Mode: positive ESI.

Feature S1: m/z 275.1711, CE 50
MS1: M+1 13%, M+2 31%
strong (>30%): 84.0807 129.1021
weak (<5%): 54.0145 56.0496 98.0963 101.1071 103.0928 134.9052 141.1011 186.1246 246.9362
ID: Tentatively Lys-Gln, NCCCCC(N)C(=O)NC(CCC(N)=O)C(=O)O or a related isomer (C11H22N4O4, [M+H]+). Class: Carboxylic acids and derivatives. Eluted at 14.2 min.
Assigned peaks: 84.0807 C5H10N+; 129.1021 C6H13N2O+
Candidates for C11H22N4O4 [M+H]+, with the chance of each: 59% Lys-Gln, NCCCCC(N)C(=O)NC(CCC(N)=O)C(=O)O; 41% something else

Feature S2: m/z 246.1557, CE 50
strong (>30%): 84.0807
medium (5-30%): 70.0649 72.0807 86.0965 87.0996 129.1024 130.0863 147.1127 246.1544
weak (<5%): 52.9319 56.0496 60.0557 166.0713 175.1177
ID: Likely formula C9H19N5O3 ([M+H]+, ion C9H20N5O3+). Class: Carboxylic acids and derivatives. The spectrum may be mixed. Eluted at 14.2 min.
Assigned peaks: 70.0649 C4H8N+; 72.0807 C4H10N+; 84.0807 C5H10N+; 86.0965 C5H12N+; 129.1024 C6H13N2O+; 130.0863 C6H12NO2+; 147.1127 C6H15N2O2+ (C3H5N3O lost); 246.1544 C9H20N5O3+ (precursor)

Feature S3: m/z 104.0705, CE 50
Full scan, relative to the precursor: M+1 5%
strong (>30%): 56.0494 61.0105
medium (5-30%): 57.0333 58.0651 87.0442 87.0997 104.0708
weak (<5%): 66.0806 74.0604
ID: Likely formula C4H9NO2 ([M+H]+, ion C4H10NO2+). Eluted at 14.2 min.
Assigned peaks: 56.0494 C3H6N+ (CH4O2 lost); 57.0333 C3H5O+ (CH5NO lost); 58.0651 C3H8N+ (CH2O2 lost); 74.0604 C3H8NO+ (CH2O lost); 87.0442 C4H7O2+ (NH3 lost); 104.0708 C4H10NO2+ (precursor)
Candidates for C4H9NO2 [M+H]+, with the chance of each: 11% (3-aminooxetan-3-yl)methanol, NC1(CO)COC1; 89% something else

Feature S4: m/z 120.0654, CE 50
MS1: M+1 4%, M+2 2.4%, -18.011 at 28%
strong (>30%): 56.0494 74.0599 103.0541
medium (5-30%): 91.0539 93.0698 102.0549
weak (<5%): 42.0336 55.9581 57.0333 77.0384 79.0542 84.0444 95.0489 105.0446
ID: Composition C4H10NO3+; not identified further. Eluted at 14.2 min.

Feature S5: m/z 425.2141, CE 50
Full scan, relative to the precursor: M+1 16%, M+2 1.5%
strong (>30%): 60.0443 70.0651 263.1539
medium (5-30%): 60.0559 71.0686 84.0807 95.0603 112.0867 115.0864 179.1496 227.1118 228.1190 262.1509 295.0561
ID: Tentatively Ser-Arg-Tyr, NC(N)=NCCCC(NC(=O)C(N)CO)C(=O)NC(Cc1ccc(O)cc1)C(=O)O or a related isomer (C18H28N6O6, [M+H]+). Class: Polypeptides. Eluted at 14.2 min.
Assigned peaks: 60.0443 C2H6NO+; 70.0651 C4H8N+; 84.0807 C5H10N+; 95.0603 C5H7N2+; 112.0867 C5H10N3+; 115.0864 C5H11N2O+; 179.1496 C6H19N4O2+; 228.1190 C6H18N3O6+; 262.1509 C9H20N5O4+
Candidates for C18H28N6O6 [M+H]+, with the chance of each: 41% Ser-Arg-Tyr, NC(N)=NCCCC(NC(=O)C(N)CO)C(=O)NC(Cc1ccc(O)cc1)C(=O)O; 59% something else

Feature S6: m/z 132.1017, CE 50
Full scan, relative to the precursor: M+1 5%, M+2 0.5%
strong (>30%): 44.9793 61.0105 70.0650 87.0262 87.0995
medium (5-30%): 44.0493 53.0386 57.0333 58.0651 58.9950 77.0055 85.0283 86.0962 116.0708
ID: Composition C6H14NO2+; not identified further. Possibly formed in the source. Some main peaks are unassigned, so the spectrum may be mixed. Eluted at 14.2 min.

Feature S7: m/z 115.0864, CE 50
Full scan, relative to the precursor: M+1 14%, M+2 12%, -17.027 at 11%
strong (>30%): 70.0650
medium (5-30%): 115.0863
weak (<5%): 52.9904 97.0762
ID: Composition C5H11N2O+; not identified further. Class: Carboxylic acids and derivatives. Eluted at 14.2 min.
Assigned peaks: 70.0650 C4H8N+ (CH3NO lost); 115.0863 C5H11N2O+ (precursor)
Candidates, with the chance of each: 30% Ornithine, NCCCC(N)C(=O)O as [M+H-H2O]+; 6% prolinamide, NC(=O)C1CCCN1 as [M+H]+; 3% 3-aminopiperidin-2-one, NC1CCCNC1=O as [M+H]+; 61% something else

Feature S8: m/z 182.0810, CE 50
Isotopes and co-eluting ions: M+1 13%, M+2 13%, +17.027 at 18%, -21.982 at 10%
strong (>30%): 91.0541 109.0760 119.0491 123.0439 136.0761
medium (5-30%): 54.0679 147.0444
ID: [M+H]+ of C9H11NO3; probably Tyrosine, NC(Cc1ccc(O)cc1)C(=O)O or a near isomer. Class: Carboxylic acids and derivatives. Eluted at 14.2 min.
Assigned peaks: 91.0541 C7H7+ (C2H5NO3 lost); 119.0491 C8H7O+ (CH5NO2 lost); 123.0439 C7H7O2+ (C2H5NO lost); 136.0761 C8H10NO+ (CH2O2 lost); 147.0444 C9H7O2+ (H2O + NH3 lost)
Candidates for C9H11NO3 [M+H]+, with the chance of each: 46% Tyrosine, NC(Cc1ccc(O)cc1)C(=O)O; 54% something else

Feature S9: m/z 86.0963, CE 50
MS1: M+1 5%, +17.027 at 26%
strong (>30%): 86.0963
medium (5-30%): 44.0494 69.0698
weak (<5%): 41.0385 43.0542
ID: Likely formula C5H11N ([M+H]+, ion C5H12N+). Eluted at 14.2 min.
Assigned peaks: 41.0385 C3H5+ (C2H7N lost); 43.0542 C3H7+ (C2H5N lost); 44.0494 C2H6N+ (C3H6 lost); 69.0698 C5H9+ (NH3 lost); 86.0963 C5H12N+ (precursor)
Candidates for C5H11N [M+H]+, with the chance of each: 14% pentan-2-imine, CCCC(C)=N; 3% 2-methylbutan-1-imine, CCC(C)C=N; 83% something else

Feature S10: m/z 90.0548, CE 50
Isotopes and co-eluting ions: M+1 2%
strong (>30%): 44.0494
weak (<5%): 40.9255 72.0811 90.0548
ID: Likely formula C3H7NO2 ([M+H]+, ion C3H8NO2+). Eluted at 14.2 min.
Assigned peaks: 44.0494 C2H6N+ (CH2O2 lost); 90.0548 C3H8NO2+ (precursor)
Candidates for C3H7NO2 [M+H]+, with the chance of each: 34% Alanine, CC(N)C(=O)O; 3% beta-Alanine, NCCC(=O)O; 63% something else

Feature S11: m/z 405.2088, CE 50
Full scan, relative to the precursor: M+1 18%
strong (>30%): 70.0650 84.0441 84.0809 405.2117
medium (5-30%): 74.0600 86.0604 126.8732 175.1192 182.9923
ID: Tentatively Arg-Thr-Glu, CC(O)C(NC(=O)C(N)CCCN=C(N)N)C(=O)NC(CCC(=O)O)C(=O)O or a related isomer (C15H28N6O7, [M+H]+). A better scan would help confirm this. Eluted at 14.2 min.
Assigned peaks: 70.0650 C4H8N+; 74.0600 C3H8NO+; 84.0441 C4H6NO+; 84.0809 C5H10N+; 86.0604 C4H8NO+; 175.1192 C6H15N4O2+; 405.2117 C15H29N6O7+ (precursor)

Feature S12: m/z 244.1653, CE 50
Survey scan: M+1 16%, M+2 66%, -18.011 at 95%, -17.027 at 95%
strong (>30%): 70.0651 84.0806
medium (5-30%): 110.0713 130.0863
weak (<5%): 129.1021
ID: Tentatively Lysylproline, NCCCCC(N)C(=O)N1CCCC1C(=O)O or a related isomer (C11H21N3O3, [M+H]+). Class: Carboxylic acids and derivatives. Eluted at 14.2 min.
Assigned peaks: 70.0651 C4H8N+; 84.0806 C5H10N+; 110.0713 C5H8N3+; 129.1021 C6H13N2O+; 130.0863 C6H12NO2+
Candidates for C11H21N3O3 [M+H]+, with the chance of each: 17% Lysylproline, NCCCCC(N)C(=O)N1CCCC1C(=O)O; 14% prolyllysine, NCCCCC(NC(=O)C1CCCN1)C(=O)O; 69% something else

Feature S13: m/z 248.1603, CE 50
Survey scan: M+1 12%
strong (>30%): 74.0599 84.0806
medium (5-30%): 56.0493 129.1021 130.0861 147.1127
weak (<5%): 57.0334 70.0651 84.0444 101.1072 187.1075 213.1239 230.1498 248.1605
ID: [M+H]+ of C10H21N3O4; probably Thr-Lys, CC(O)C(N)C(=O)NC(CCCCN)C(=O)O or a near isomer. Class: Carboxylic acids and derivatives. Eluted at 14.2 min.
Assigned peaks: 56.0493 C3H6N+; 74.0599 C3H8NO+; 84.0806 C5H10N+; 129.1021 C6H13N2O+; 130.0861 C6H12NO2+; 147.1127 C6H15N2O2+; 248.1605 C10H22N3O4+ (precursor)
Candidates for C10H21N3O4 [M+H]+, with the chance of each: 73% Thr-Lys, CC(O)C(N)C(=O)NC(CCCCN)C(=O)O; 27% something else

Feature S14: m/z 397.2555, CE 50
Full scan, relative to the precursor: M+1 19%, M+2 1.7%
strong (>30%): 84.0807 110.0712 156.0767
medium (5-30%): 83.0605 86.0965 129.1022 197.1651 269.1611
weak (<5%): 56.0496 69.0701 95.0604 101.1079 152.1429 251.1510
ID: Tentatively CC(C)CC(NC(=O)C(Cc1cnc[nH]1)NC(=O)C(N)CCCCN)C(=O)O or a related isomer (C18H32N6O4, [M+H]+). Class: Polypeptides. Eluted at 14.2 min.
Assigned peaks: 83.0605 C4H7N2+; 84.0807 C5H10N+; 86.0965 C5H12N+; 95.0604 C5H7N2+; 110.0712 C5H8N3+; 129.1022 C6H13N2O+; 156.0767 C6H10N3O2+; 197.1651 C11H21N2O+; 269.1611 C12H21N4O3+

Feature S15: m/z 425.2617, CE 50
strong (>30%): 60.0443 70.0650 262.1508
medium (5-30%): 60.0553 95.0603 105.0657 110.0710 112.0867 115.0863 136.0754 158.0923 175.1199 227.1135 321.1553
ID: Tentatively CCC(C)C(NC(=O)C(N)CCCN=C(N)N)C(=O)NC(Cc1cnc[nH]1)C(=O)O or a related isomer (C18H32N8O4, [M+H]+). A better scan would help confirm this. The spectrum may be mixed. Eluted at 14.2 min.
Assigned peaks: 60.0443 C2H6NO+; 70.0650 C4H8N+; 95.0603 C5H7N2+; 105.0657 C3H9N2O2+; 110.0710 C5H8N3+; 112.0867 C5H10N3+; 115.0863 C5H11N2O+; 136.0754 C8H10NO+; 158.0923 C6H12N3O2+; 227.1135 C9H15N4O3+; 262.1508 C9H20N5O4+; 321.1553 C15H21N4O4+

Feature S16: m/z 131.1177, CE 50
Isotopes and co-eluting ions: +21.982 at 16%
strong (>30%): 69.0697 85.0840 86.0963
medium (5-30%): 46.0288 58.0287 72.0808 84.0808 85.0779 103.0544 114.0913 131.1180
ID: Composition C6H15N2O+; not identified further. Class: Carboxylic acids and derivatives. Eluted at 14.2 min.
Assigned peaks: 46.0288 CH4NO+ (C5H11N lost); 58.0287 C2H4NO+ (C4H11N lost); 69.0697 C5H9+ (CH6N2O lost); 72.0808 C4H10N+ (C2H5NO lost); 84.0808 C5H10N+ (CH5NO lost); 86.0963 C5H12N+ (CH3NO lost); 114.0913 C6H12NO+ (NH3 lost); 131.1180 C6H15N2O+ (precursor)

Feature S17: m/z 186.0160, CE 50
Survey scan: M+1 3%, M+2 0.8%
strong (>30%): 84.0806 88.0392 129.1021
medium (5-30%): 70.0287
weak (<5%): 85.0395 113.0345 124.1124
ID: Likely O-phosphoserine, NC(COP(=O)(O)O)C(=O)O (C3H8NO6P, [M+H]+). Eluted at 14.2 min.
Assigned peaks: 70.0287 C3H4NO+; 88.0392 C3H6NO2+ (H3PO4 lost)
Candidates for C3H8NO6P [M+H]+, with the chance of each: 85% O-phosphoserine, NC(COP(=O)(O)O)C(=O)O; 15% something else

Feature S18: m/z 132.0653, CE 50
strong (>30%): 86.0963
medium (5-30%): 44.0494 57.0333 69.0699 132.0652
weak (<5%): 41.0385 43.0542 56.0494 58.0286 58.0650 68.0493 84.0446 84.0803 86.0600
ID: Composition C5H10NO3+; not identified further. Some main peaks are unassigned, so the spectrum may be mixed. The spectrum may be mixed. Eluted at 14.3 min.

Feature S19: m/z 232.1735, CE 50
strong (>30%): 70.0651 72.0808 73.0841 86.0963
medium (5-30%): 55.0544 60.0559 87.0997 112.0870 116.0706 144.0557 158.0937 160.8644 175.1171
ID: Tentatively ValylIsoleucine, CCC(C)C(NC(=O)C(N)C(C)C)C(=O)O or a related isomer (C11H22N2O3, [M+H]+). Class: Carboxylic acids and derivatives. What was isolated is the M+1 isotope of that ion. Eluted at 14.3 min.

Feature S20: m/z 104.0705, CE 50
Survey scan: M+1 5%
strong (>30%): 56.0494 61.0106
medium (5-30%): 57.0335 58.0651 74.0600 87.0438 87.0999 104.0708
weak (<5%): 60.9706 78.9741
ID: Likely formula C4H9NO2 ([M+H]+, ion C4H10NO2+). Eluted at 14.3 min.
Assigned peaks: 56.0494 C3H6N+ (CH4O2 lost); 57.0335 C3H5O+ (CH5NO lost); 58.0651 C3H8N+ (CH2O2 lost); 74.0600 C3H8NO+ (CH2O lost); 87.0438 C4H7O2+ (NH3 lost); 104.0708 C4H10NO2+ (precursor)
Candidates for C4H9NO2 [M+H]+, with the chance of each: 11% (3-aminooxetan-3-yl)methanol, NC1(CO)COC1; 89% something else

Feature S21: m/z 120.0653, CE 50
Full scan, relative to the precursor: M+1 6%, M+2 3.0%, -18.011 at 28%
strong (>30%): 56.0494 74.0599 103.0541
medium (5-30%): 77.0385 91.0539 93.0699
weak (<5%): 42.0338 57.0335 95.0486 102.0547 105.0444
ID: Composition C4H10NO3+; not identified further. Eluted at 14.3 min.

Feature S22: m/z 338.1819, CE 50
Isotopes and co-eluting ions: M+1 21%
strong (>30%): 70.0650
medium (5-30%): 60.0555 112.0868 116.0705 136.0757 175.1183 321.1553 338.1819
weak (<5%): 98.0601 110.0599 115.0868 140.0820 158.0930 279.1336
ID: Tentatively Arginyltyrosine, N=C(N)NCCCC(N)C(=O)NC(Cc1ccc(O)cc1)C(=O)O or a related isomer (C15H23N5O4, [M+H]+). Class: Carboxylic acids and derivatives. Eluted at 14.3 min.
Assigned peaks: 70.0650 C4H8N+; 112.0868 C5H10N3+; 116.0705 C5H10NO2+; 136.0757 C8H10NO+; 175.1183 C6H15N4O2+; 279.1336 C14H19N2O4+ (CH5N3 lost); 321.1553 C15H21N4O4+ (NH3 lost); 338.1819 C15H24N5O4+ (precursor)
Candidates for C15H23N5O4 [M+H]+, with the chance of each: 13% Arginyltyrosine, N=C(N)NCCCC(N)C(=O)NC(Cc1ccc(O)cc1)C(=O)O; 10% Kyotorphin, N=C(N)NCCCC(NC(=O)C(N)Cc1ccc(O)cc1)C(=O)O; 77% something else

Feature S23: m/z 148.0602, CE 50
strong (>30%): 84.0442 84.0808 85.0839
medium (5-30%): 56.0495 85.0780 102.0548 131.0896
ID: Composition C5H10NO4+; not identified further. Possibly formed in the source. The spectrum may be mixed. Eluted at 14.3 min.

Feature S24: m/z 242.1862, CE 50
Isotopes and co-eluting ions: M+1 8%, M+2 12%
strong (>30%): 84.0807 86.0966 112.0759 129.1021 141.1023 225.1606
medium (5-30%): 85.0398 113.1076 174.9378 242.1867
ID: Likely formula C12H23N3O2 ([M+H]+, ion C12H24N3O2+). Eluted at 14.3 min.
Assigned peaks: 84.0807 C5H10N+; 85.0398 C3H5N2O+; 86.0966 C5H12N+; 112.0759 C6H10NO+; 113.1076 C6H13N2+; 129.1021 C6H13N2O+; 141.1023 C7H13N2O+; 242.1867 C12H24N3O2+ (precursor)
Candidates for C12H23N3O2 [M+H]+, with the chance of each: 24% 3-(4-aminobutyl)-6-(2-methylpropyl)piperazine-2,5-dione, CC(C)CC1NC(=O)C(CCCCN)NC1=O; 4% 3-(4-aminobutyl)-6-[(2S)-butan-2-yl]piperazine-2,5-dione, CCC(C)C1NC(=O)C(CCCCN)NC1=O (in silico); 72% something else

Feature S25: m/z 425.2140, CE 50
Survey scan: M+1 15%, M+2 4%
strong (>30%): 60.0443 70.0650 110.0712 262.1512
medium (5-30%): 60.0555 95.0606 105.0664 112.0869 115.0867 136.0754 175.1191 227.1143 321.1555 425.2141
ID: Tentatively Ser-Arg-Tyr, NC(N)=NCCCC(NC(=O)C(N)CO)C(=O)NC(Cc1ccc(O)cc1)C(=O)O or a related isomer (C18H28N6O6, [M+H]+). Class: Polypeptides. Eluted at 14.3 min.
Assigned peaks: 60.0443 C2H6NO+; 70.0650 C4H8N+; 95.0606 C5H7N2+; 105.0664 C3H9N2O2+; 110.0712 C5H8N3+; 112.0869 C5H10N3+; 115.0867 C5H11N2O+; 136.0754 C8H10NO+; 175.1191 C6H15N4O2+; 227.1143 C9H15N4O3+; 262.1512 C9H20N5O4+; 321.1555 C15H21N4O4+; 425.2141 C18H29N6O6+ (precursor)
Candidates for C18H28N6O6 [M+H]+, with the chance of each: 36% Ser-Arg-Tyr, NC(N)=NCCCC(NC(=O)C(N)CO)C(=O)NC(Cc1ccc(O)cc1)C(=O)O; 64% something else

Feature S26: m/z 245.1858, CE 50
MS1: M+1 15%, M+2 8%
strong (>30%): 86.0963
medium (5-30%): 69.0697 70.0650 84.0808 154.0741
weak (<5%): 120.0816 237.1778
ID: Tentatively H-Leu-Ile-OH, CCC(C)C(NC(=O)C(N)CC(C)C)C(=O)O or a related isomer (C12H24N2O3, [M+H]+). Class: Carboxylic acids and derivatives. Eluted at 14.3 min.
Assigned peaks: 69.0697 C5H9+; 70.0650 C4H8N+; 84.0808 C5H10N+; 86.0963 C5H12N+; 120.0816 C8H10N+

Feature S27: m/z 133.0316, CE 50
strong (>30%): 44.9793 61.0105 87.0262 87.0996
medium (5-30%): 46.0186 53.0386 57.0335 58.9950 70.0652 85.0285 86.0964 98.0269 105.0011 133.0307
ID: Neutral losses: CH2O2 to 87.0262. Small ions: 85.0285 C4H5O2+, 57.0335 C3H5O+, 53.0386 C4H5+. The spectrum may be mixed. Eluted at 14.3 min.

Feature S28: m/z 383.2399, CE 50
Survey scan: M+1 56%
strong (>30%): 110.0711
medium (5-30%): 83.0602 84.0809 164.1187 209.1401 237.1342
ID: Small ions: 110.0711 C5H8N3+, 84.0809 C5H10N+, 83.0602 C4H7N2+. Possible markers: 110.0711 (histidine immonium). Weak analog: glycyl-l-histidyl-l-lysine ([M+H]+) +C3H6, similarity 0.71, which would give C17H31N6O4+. Eluted at 14.3 min.

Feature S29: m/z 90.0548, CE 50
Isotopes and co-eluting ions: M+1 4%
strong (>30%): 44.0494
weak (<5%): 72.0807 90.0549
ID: Tentatively Alanine, CC(N)C(=O)O (C3H7NO2, [M+H]+). Class: Carboxylic acids and derivatives. Eluted at 14.3 min.
Assigned peaks: 44.0494 C2H6N+ (CH2O2 lost); 90.0549 C3H8NO2+ (precursor)
Candidates for C3H7NO2 [M+H]+, with the chance of each: 51% Alanine, CC(N)C(=O)O; 13% Sarcosine, CNCC(=O)O; 36% something else

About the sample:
Organism or sample type: Escherichia coli
Acquired on: Thermo Orbitrap Exploris 240
This injection: strain: clinical isolate; treatment: untreated growth control; time: 4 h; material: culture supernatant
Study: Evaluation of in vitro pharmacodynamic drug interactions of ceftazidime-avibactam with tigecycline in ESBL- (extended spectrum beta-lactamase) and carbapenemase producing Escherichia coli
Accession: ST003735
